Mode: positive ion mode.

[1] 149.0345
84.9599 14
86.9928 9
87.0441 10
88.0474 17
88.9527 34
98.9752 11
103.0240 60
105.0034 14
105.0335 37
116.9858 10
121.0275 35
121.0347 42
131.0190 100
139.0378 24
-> Small ions: 87.0441 C4H7O2+. Retention 21 s.

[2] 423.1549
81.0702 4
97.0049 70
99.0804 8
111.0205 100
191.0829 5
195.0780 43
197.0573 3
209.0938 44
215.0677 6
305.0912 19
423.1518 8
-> Small ions: 99.0804 C6H11O+. Candidate ion formulas, none certain: C19H29NaO7P+ (100% of fragment height). Retention 127 s.

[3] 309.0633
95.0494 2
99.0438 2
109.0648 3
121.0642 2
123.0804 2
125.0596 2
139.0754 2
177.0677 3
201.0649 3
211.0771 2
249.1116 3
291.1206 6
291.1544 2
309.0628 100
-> Composition C9H20NaO6P2+; not identified further. Another ion of the same compound would help confirm this. Retention 139 s.
Annotated peaks: 95.0494 = C6H7O+; 99.0438 = C5H7O2+; 109.0648 = C7H9O+; 121.0642 = C8H9O+; 123.0804 = C8H11O+; 125.0596 = C7H9O2+; 139.0754 = C8H11O2+; 177.0677 = C7H14O3P+; 201.0649 = C7H15NaO3P+; 309.0628 = precursor

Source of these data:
Organism listed for the study: Homo sapiens
Acquired on: Q Exactive
Extract: ethanol
Material: surface swab
Setting: house
Study: Homechem LCMS data
